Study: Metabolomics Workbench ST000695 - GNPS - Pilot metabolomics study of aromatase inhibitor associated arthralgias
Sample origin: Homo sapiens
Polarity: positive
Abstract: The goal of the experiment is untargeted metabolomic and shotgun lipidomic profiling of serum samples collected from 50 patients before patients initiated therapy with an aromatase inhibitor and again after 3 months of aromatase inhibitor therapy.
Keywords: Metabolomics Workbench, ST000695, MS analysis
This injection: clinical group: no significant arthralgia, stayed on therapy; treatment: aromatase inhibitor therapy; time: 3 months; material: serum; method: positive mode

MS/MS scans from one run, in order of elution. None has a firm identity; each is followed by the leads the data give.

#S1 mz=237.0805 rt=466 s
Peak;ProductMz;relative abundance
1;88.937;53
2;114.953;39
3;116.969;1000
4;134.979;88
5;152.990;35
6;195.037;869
Reads as calcium adduct ion (CaC8H21O3S+).

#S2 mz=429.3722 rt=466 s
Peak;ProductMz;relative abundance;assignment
1;71.086;10;C5H11+
2;85.099;11;
3;149.097;33;C10H13O+
4;163.108;59;
5;165.092;152;C10H13O2+
6;177.086;16;
7;177.100;23;
8;191.108;73;C12H15O2+
9;193.124;16;C12H17O2+
10;201.127;17;C14H17O+
11;205.119;36;
12;233.151;18;
13;261.189;25;
14;268.261;32;
15;303.224;27;
16;383.320;31;
17;383.349;15;
18;429.370;1000;C29H49O2+ precursor
Ion formula C29H49O2+; adduct and structure open. A better scan would help confirm this.

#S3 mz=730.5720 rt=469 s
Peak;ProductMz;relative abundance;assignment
1;294.316;17;C20H40N+
2;307.297;24;
3;308.295;11;
4;339.290;429;C21H39O3+
5;367.319;11;
6;392.291;220;C20H43NO4P+
7;448.328;13;
8;462.298;45;C23H45NO6P+
9;466.323;16;
10;589.547;126;
11;712.543;12;
12;712.584;11;
13;728.210;10;
14;730.568;1000;C41H81NO7P+ precursor
Tentatively the lipid PE O-36:2 (C41H80NO7P, [M+H]+).

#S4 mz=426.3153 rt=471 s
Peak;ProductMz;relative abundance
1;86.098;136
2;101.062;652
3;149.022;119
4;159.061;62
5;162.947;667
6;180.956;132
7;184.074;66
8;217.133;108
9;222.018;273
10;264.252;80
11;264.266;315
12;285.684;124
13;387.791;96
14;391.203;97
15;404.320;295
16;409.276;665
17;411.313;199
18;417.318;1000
Precursor loses C6H10O5 to 264.266. Small ions: 86.098 C5H12N+.

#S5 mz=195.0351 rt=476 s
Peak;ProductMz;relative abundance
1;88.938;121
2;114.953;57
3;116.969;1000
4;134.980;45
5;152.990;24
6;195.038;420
Reads as inorganic or metal-containing ion.

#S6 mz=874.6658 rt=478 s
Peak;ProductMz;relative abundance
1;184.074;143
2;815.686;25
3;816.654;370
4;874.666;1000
Tentative composition C52H93NO7P+.

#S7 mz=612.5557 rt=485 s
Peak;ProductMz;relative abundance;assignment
1;313.273;172;C19H37O3+
2;339.289;169;C21H39O3+
3;577.517;1000;C37H69O4+ loss of H2O + NH3
4;595.529;32;
5;612.555;152;C37H74NO5+ precursor
Tentative composition C37H74NO5+.

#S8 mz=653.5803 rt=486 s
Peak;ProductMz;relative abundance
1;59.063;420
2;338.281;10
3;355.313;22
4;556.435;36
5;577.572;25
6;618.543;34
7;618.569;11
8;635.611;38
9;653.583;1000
Ion formula C39H77N2O5+; adduct and structure open. Another ion of the same compound would help confirm this.

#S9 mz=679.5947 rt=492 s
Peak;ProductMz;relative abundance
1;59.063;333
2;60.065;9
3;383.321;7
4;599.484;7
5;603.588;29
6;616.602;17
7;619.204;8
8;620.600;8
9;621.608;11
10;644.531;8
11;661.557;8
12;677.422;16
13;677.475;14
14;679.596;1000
Ion formula C41H79N2O5+; adduct and structure open. Another ion of the same compound would help confirm this.

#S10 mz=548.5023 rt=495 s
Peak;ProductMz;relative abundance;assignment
1;107.050;202;C7H7O+
2;149.059;496;C9H9O2+
3;163.111;77;C11H15O+
4;167.070;262;C9H11O3+
5;205.122;43;C13H17O2+
6;219.174;43;C15H23O+
7;419.352;965;C27H47O3+
8;475.413;1000;C31H55O3+ loss of C4H11N
9;531.474;159;C35H63O3+ loss of NH3
10;548.502;600;C35H66NO3+ precursor
Likely Irganox 1076, CCCCCCCCCCCCCCCCCCOC(=O)CCc1cc(C(C)(C)C)c(O)c(C(C)(C)C)c1 or a close isomer (C35H62O3, [M+NH4]+). Class: Fatty Acyls.
Candidates for C35H62O3 [M+NH4]+, with the chance of each: Irganox 1076, CCCCCCCCCCCCCCCCCCOC(=O)CCc1cc(C(C)(C)C)c(O)c(C(C)(C)C)c1: 0.77; octadecyl 3-(2,3-ditert-butyl-4-hydroxyphenyl)propanoate, CCCCCCCCCCCCCCCCCCOC(=O)CCc1ccc(O)c(C(C)(C)C)c1C(C)(C)C: 0.03; none of these: 0.20

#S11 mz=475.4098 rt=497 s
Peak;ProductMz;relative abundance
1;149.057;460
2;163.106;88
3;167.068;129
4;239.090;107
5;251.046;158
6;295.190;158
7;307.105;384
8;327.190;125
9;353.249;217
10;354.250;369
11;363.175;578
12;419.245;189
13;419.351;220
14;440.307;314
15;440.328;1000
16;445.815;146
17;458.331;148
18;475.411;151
Ion formula C31H55O3+; adduct and structure open. A better scan would help confirm this. Much of the strong signal is not assigned to this ion.

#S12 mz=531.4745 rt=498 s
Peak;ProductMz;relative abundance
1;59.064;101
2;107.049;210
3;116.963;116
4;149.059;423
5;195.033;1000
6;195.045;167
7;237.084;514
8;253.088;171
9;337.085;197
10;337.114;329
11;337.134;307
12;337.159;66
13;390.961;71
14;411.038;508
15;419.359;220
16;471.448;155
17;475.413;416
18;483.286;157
Tentative composition C35H63O3+. A better scan would help confirm this.

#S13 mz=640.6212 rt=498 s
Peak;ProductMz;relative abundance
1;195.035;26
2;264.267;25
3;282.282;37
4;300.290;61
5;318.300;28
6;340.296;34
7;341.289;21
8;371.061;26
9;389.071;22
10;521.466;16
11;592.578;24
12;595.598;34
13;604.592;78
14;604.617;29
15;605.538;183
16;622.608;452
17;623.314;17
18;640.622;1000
Tentative composition C40H82NO4+. A better scan would help confirm this.

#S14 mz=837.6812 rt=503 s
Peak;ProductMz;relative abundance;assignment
1;654.614;121;
2;778.607;241;C44H86NNaO6P+ loss of C3H9N
3;837.678;1000;C47H95N2NaO6P+ precursor
Likely the lipid SM 42:1;O2 (C47H95N2O6P, [M+Na]+).

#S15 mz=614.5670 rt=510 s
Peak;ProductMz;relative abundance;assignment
1;313.274;105;C19H37O3+
2;327.290;35;
3;341.306;118;C21H41O3+
4;579.534;1000;C37H71O4+ loss of H2O + NH3
5;597.545;26;
6;614.573;108;C37H76NO5+ precursor
Likely formula C37H72O5 ([M+NH4]+, ion C37H76NO5+).

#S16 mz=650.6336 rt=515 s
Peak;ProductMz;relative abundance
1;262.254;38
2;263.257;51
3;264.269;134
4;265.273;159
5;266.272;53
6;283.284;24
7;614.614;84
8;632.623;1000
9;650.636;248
Tentative composition C42H82NO3+. What was isolated is the M+2 isotope of that ion.

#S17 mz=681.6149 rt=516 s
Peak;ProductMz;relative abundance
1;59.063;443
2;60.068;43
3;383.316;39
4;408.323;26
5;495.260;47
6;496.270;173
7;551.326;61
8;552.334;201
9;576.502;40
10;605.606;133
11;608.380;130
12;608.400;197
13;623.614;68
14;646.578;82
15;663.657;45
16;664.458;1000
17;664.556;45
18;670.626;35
Ion formula C41H81N2O5+; adduct and structure open. Another ion of the same compound would help confirm this.

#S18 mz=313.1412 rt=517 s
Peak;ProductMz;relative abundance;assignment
1;65.039;27;
2;81.071;40;C6H9+
3;91.054;780;C7H7+
4;118.087;36;
5;149.023;1000;C8H5O3+
6;199.832;47;
7;205.086;222;C12H13O3+
8;210.870;33;
9;296.189;135;
Likely Benzyl butyl phthalate, CCCCOC(=O)c1ccccc1C(=O)OCc1ccccc1 or a close isomer (C19H20O4, [M+H]+). Class: Benzene and substituted derivatives.
Candidates for C19H20O4 [M+H]+, with the chance of each: Benzyl butyl phthalate, CCCCOC(=O)c1ccccc1C(=O)OCc1ccccc1: 0.44; none of these: 0.56

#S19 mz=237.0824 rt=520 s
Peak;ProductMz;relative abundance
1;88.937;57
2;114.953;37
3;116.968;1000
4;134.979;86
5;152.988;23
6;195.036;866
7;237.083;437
Reads as calcium adduct ion (CaC8H21O3S+).

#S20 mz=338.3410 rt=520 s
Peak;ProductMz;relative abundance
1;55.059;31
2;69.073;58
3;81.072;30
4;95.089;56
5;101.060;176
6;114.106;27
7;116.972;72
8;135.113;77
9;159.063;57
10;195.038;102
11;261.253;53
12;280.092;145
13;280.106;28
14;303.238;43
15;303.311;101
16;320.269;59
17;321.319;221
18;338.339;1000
Tentative composition C22H44NO+.

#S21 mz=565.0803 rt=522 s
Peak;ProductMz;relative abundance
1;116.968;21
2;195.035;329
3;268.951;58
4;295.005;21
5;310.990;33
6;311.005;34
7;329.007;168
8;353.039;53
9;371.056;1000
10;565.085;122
Candidate ion formulas, none certain: C16H27N2O16P2+ (90% of fragment height).

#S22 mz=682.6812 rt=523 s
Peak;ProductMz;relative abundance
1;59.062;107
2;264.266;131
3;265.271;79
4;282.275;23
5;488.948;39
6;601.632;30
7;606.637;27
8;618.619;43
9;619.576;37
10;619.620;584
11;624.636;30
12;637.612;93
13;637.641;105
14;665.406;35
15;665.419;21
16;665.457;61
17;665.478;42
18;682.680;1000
Candidate ion formulas, none certain: C47H88NO+ (26% of fragment height).

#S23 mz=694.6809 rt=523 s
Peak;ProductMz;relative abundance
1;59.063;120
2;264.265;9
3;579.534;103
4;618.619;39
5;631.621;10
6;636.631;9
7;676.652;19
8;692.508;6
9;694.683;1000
Reads as inorganic or metal-containing ion.

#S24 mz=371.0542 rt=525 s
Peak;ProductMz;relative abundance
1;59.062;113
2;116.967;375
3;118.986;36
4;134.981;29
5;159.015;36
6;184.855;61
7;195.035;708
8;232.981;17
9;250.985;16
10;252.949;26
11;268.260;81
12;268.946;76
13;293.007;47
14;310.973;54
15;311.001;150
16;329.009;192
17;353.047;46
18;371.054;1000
Reads as metal adduct ion.

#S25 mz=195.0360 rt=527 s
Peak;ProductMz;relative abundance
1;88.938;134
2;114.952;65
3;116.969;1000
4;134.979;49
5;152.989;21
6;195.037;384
Reads as inorganic or metal-containing ion.
